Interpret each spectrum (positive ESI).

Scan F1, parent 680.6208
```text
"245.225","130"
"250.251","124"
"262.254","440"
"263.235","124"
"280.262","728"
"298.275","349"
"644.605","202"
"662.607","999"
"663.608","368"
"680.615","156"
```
Tentatively the lipid Cer 42:2;O4 (C42H81NO5, [M+H]+). Confidence 0.61. tR 740 s.
Peaks: 680.615: C42H82NO5+ (precursor); 662.607: C42H80NO4+; 298.275: C18H36NO2+; 280.262: C18H34NO+; 263.235: C18H31O+; 262.254: C18H32N+; 250.251: C17H32N+; 245.225: C18H29+

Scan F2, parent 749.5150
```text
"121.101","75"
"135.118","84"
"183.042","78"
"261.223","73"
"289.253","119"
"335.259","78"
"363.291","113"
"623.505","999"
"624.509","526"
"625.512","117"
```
Likely formula C43H73O8P ([M+H]+, ion C43H74O8P+). Likely class: Glycerophospholipids. Confidence 0.88. tR 680 s.
Ranked candidates for C43H73O8P [M+H]+: 30% CCC=CCC=CCC=CCCCCCCCCCC(=O)OC(COC(=O)CCCCCCCC=CCC=CCC=CCC)COP(=O)(O)OCC; 5% CCC=CCC=CCC=CCC=CCCCCCCCCC(=O)OC(COC(=O)CCCCCCCC=CCC=CCCC)COP(=O)(O)OCC; 3% CCC=CCC=CCC=CCCCCCCCCCC(=O)OCC(COP(=O)(O)OCC)OC(=O)CCCCCCCC=CCC=CCC=CCC (in silico); 62% none of these
Peaks: 624.509: C41H68O4+•; 363.291: C23H39O3+; 335.259: C21H35O3+; 289.253: C20H33O+; 261.223: C18H29O+; 183.042: C5H12O5P+; 135.118: C10H15+; 121.101: C9H13+

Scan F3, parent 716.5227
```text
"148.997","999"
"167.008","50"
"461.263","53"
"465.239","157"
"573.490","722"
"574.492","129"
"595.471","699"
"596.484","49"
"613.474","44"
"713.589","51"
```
Best ion formula, uncertain: C39H75NO8P+. Confidence 0.76. tR 718 s.
Peaks: 595.471: C32H68O7P+; 573.490: C37H65O4+; 461.263: C23H42O7P+

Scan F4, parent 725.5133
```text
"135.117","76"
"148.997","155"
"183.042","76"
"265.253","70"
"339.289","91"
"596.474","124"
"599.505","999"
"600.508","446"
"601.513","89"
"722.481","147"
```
Likely formula C41H73O8P ([M+H]+, ion C41H74O8P+). Confidence 0.93. tR 737 s.
Ranked candidates for C41H73O8P [M+H]+: 30% CCCCCC=CCC=CCCCCCCCC(=O)OCC(COP(=O)(O)OCC)OC(=O)CCCCCCCC=CCC=CCCCCC; 9% CCC=CCC=CCC=CCCCCCCCCCC(=O)OC(COC(=O)CCCCCCCC=CCCCCCC)COP(=O)(O)OCC; 61% none of these
Peaks: 599.505: C39H67O4+; 339.289: C21H39O3+; 265.253: C18H33O+; 183.042: C5H12O5P+; 135.117: C10H15+

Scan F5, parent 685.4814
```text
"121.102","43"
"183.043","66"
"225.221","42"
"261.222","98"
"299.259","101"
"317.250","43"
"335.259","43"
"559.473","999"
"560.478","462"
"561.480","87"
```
Tentatively CCC=CCC=CCC=CCCCCCCCC(=O)OC(COC(=O)CCCCCCCCCCCCCC)COP(=O)(O)OCC or a related isomer (C38H69O8P, [M+H]+). Likely class: Glycerophospholipids. Confidence 0.51. tR 680 s.
Ranked candidates for C38H69O8P [M+H]+: 51% CCC=CCC=CCC=CCCCCCCCC(=O)OC(COC(=O)CCCCCCCCCCCCCC)COP(=O)(O)OCC; 49% none of these
Peaks: 559.473: C36H63O4+; 335.259: C21H35O3+; 317.250: C21H33O2+; 299.259: C18H35O3+; 261.222: C18H29O+; 225.221: C15H29O+; 121.102: C9H13+

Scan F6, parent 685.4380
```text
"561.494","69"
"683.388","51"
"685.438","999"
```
The ion is C42H63NaO4P+. Another ion of the same compound would help confirm this. tR 713 s.

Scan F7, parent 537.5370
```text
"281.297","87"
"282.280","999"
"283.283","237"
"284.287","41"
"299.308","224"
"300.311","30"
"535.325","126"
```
Tentatively N-[2-(hexadecanoylamino)ethyl]hexadecanamide, CCCCCCCCCCCCCCCC(=O)NCCNC(=O)CCCCCCCCCCCCCCC or a related isomer (C34H68N2O2, [M+H]+). A better scan would help confirm this. Confidence 0.59. tR 720 s.
Ranked candidates for C34H68N2O2 [M+H]+: 59% N-[2-(hexadecanoylamino)ethyl]hexadecanamide, CCCCCCCCCCCCCCCC(=O)NCCNC(=O)CCCCCCCCCCCCCCC; 41% none of these
Peaks: 282.280: C18H36NO+; 281.297: C18H37N2+

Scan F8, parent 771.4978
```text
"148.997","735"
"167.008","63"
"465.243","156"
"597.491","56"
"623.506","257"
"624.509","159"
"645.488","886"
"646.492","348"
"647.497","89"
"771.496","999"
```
Likely formula C43H73O8P ([M+Na]+, ion C43H73NaO8P+). Another ion of the same compound would help confirm this. Confidence 0.79. tR 679 s.
Peaks: 771.496: C43H73NaO8P+ (precursor); 623.506: C41H67O4+; 597.491: C39H65O4+; 167.008: C2H9NaO5P+; 148.997: C2H7NaO4P+

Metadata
Source given for the study: food metagenome
MS platform: maXis
Sample metadata: extract: ethanol; method: C18 RP-UHPLC, maXis Impact QTOF, positive mode; material: brussel sprout; treatment: raw
Data set: Qiime2 Metabolomics Plugin - Tutorial - Categorical Data
